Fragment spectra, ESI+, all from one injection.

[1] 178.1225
m/z 58.066/199 "C3H8N+"|91.054/121 "C7H7+ (loss of C4H9NO)"|119.049/465 "C8H7O+ (loss of C3H9N)"|120.052/44|123.092/21|128.951/39|146.961/25|178.123/999 "C11H16NO+ (precursor)".
-> The ion is C11H16NO+. A better scan would help confirm this. Estimated probability 0.98. RT = 0.9 min.
Possible structures for C11H16NO [M]+ (probability): (2-formylphenyl)methyl-trimethylazanium, C[N+](C)(C)Cc1ccccc1C=O, p=0.34; (3-formylphenyl)methyl-trimethylazanium, C[N+](C)(C)Cc1cccc(C=O)c1, p=0.17; trimethyl(phenacyl)azanium, C[N+](C)(C)CC(=O)c1ccccc1, p=0.07; (4-formylphenyl)methyl-trimethylazanium, C[N+](C)(C)Cc1ccc(C=O)cc1, p=0.05; not listed, p=0.37

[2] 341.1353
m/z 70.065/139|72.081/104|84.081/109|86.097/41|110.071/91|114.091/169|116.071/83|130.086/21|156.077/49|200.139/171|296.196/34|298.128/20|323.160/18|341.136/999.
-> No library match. No confident formula. Precursor loses HNCO to 298.128. Fragments with one fitting formula: 116.071 C5H10NO2+, 86.097 C5H12N+, 84.081 C5H10N+, 72.081 C4H10N+, 70.065 C4H8N+. Often a marker: 86.097 (leucine or isoleucine immonium), 84.081 (lysine or pipecolate immonium), 70.065 (proline immonium); isomers are possible. RT = 0.8 min

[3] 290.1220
m/z 70.065/407 "C4H8N+"|72.081/351 "C4H10N+"|84.081/999 "C5H10N+"|86.060/261 "C4H8NO+"|86.097/617 "C5H12N+"|97.028/247 "C5H5O2+"|100.076/297 "C5H10NO+"|120.081/305 "C8H10N+"|130.086/363 "C6H12NO2+"|132.066/510 "C5H10NO3+"|146.081/231 "C6H12NO3+"|180.102/289 "C10H14NO2+"|198.112/236 "C10H16NO3+ (loss of C2H4O4)"|244.119/455 "C11H18NO5+ (loss of CH2O2)".
-> Best ion formula, uncertain: C12H20NO7+. A better scan would help confirm this. Estimated probability 0.82. RT = 0.9 min

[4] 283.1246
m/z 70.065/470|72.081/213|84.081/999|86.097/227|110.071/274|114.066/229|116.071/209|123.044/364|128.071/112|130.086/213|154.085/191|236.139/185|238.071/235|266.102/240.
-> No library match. No confident formula. Fragments with one fitting formula: 116.071 C5H10NO2+, 86.097 C5H12N+, 84.081 C5H10N+, 72.081 C4H10N+, 70.065 C4H8N+. Often a marker: 86.097 (leucine or isoleucine immonium), 84.081 (lysine or pipecolate immonium), 70.065 (proline immonium); isomers are possible. RT = 0.9 min

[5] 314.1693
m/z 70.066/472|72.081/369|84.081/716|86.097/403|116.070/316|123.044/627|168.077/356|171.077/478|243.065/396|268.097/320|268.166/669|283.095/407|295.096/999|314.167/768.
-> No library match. No confident formula. Fragments with one fitting formula: 116.070 C5H10NO2+, 86.097 C5H12N+, 84.081 C5H10N+, 72.081 C4H10N+, 70.066 C4H8N+. Often a marker: 86.097 (leucine or isoleucine immonium), 84.081 (lysine or pipecolate immonium), 70.066 (proline immonium); isomers are possible. RT = 0.9 min

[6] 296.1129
m/z 70.065/450 "C4H8N+"|72.081/297 "C4H10N+"|84.081/849 "C5H10N+"|86.097/301 "C5H12N+"|87.044/192 "C4H7O2+"|114.091/196 "C6H12NO+"|116.070/173 "C5H10NO2+"|120.081/194 "C8H10N+"|122.071/340|130.086/212 "C6H12NO2+"|162.091/596 "C10H12NO+"|206.118/317 "C12H16NO2+ (loss of C2H2O4)"|250.108/186 "C13H16NO4+ (loss of CH2O2)"|296.111/999 "C14H18NO6+ (precursor)".
-> Best ion formula, uncertain: C14H18NO6+. This spectrum alone may not be enough to confirm it. Estimated probability 0.68. RT = 0.9 min

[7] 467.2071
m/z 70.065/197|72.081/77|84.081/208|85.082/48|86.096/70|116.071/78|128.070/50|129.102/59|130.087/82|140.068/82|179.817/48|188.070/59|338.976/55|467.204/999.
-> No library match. No confident formula. Fragments with one fitting formula: 116.071 C5H10NO2+, 86.096 C5H12N+, 84.081 C5H10N+, 72.081 C4H10N+, 70.065 C4H8N+. Often a marker: 86.096 (leucine or isoleucine immonium), 84.081 (lysine or pipecolate immonium), 70.065 (proline immonium); isomers are possible. RT = 0.9 min

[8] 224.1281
m/z 58.066/131 "C3H8N+"|79.055/91 "C6H7+"|84.081/120 "C5H10N+"|93.070/302 "C7H9+"|120.081/377 "C8H10N+"|121.065/198 "C8H9O+"|136.076/176 "C8H10NO+ (loss of C4H8O2)"|155.975/112|165.055/489 "C9H9O3+ (loss of C3H9N)"|166.087/201 "C9H12NO2+ (loss of C3H6O)"|177.956/79|200.973/92|207.114/149|224.128/999 "C12H18NO3+ (precursor)".
-> The ion is C12H18NO3+. A better scan would help confirm this. Estimated probability 0.95. RT = 0.9 min

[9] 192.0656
m/z 84.081/131|105.070/35 "C8H9+ (loss of C2HNO3)"|116.966/41|118.065/41 "C8H8N+ (loss of C2H2O3)"|131.086/111|133.065/54 "C9H9O+ (loss of CHNO2)"|139.982/60|145.101/60|146.060/151 "C9H8NO+ (loss of CH2O2)"|147.068/135 "C9H9NO+•"|148.076/176 "C9H10NO+ (loss of CO2)"|148.112/29|167.977/121|192.065/999 "C10H10NO3+ (precursor)".
-> Likely formula C10H9NO3 ([M+H]+, ion C10H10NO3+). Estimated probability 0.84. RT = 0.9 min.
Possible structures for C10H9NO3 [M+H]+ (probability): 5-hydroxyindole-3-acetic acid, O=C(O)Cc1c[nH]c2ccc(O)cc12, p=0.11; not listed, p=0.89

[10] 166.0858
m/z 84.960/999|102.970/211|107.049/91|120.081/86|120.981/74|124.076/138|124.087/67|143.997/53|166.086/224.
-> The ion is C9H12NO2+. Some main peaks are unassigned, so the spectrum may be mixed. RT = 0.8 min

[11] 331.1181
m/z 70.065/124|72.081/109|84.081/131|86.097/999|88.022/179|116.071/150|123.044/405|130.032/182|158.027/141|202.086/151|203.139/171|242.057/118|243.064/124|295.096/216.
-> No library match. No confident formula. Precursor loses 2 H2O to 295.096. Fragments with one fitting formula: 116.071 C5H10NO2+, 86.097 C5H12N+, 84.081 C5H10N+, 72.081 C4H10N+, 70.065 C4H8N+. Often a marker: 86.097 (leucine or isoleucine immonium); isomers are possible. RT = 0.9 min

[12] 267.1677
m/z 70.066/229 "C4H8N+"|72.081/848 "C4H10N+"|84.081/362 "C5H10N+"|86.097/242 "C5H12N+"|112.087/233|122.071/189|137.060/573 "C8H9O2+"|164.070/300 "C9H10NO2+"|179.071/252 "C10H11O3+ (loss of C4H12N2)"|209.129/177 "C11H17N2O2+ (loss of C3H6O)"|232.061/133|250.144/969 "C14H20NO3+ (loss of NH3)"|251.147/190|267.171/999 "C14H23N2O3+ (precursor)".
-> Tentatively COc1cc(CCC(=O)NCCCCN)ccc1O (C14H22N2O3, [M+H]+). Likely class: Phenols. Estimated probability 0.58. RT = 0.9 min.
Possible structures for C14H22N2O3 [M+H]+ (probability): COc1cc(CCC(=O)NCCCCN)ccc1O, p=0.58; COc1ccc(CCC(=O)NCCCCN)cc1O (in silico), p=0.04; not listed, p=0.38

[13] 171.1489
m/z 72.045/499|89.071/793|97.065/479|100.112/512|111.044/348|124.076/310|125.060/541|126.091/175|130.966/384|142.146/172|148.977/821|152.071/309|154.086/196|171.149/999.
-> Likely formula C9H18N2O ([M+H]+, ion C9H19N2O+). RT = 0.8 min

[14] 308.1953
m/z 70.065/311 "C4H8N+"|81.070/112 "C6H9+"|84.081/499 "C5H10N+"|86.097/209 "C5H12N+"|116.071/123 "C5H10NO2+"|125.096/119 "C8H13O+"|130.086/146 "C6H12NO2+"|137.107/150 "C8H13N2+"|188.071/159|206.117/114 "C12H16NO2+"|237.149/300 "C14H21O3+ (loss of C2H5N3)"|262.071/132|274.071/165|308.196/999 "C16H26N3O3+ (precursor)".
-> Best ion formula, uncertain: C16H26N3O3+. Estimated probability 0.70. RT = 0.9 min

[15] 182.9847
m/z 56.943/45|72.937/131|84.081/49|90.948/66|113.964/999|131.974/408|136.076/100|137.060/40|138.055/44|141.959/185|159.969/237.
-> Likely inorganic or metal-containing ion. Estimated probability 0.80. RT = 0.8 min

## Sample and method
Source: Mus musculus
MS platform: Q Exactive
Preparation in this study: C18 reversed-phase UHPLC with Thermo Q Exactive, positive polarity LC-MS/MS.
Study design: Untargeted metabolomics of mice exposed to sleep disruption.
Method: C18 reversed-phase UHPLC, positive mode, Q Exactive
Strain: C57BL/6N
Treatment: sleep disruption (group not specified)
Study: ONR MouseStudy
Repository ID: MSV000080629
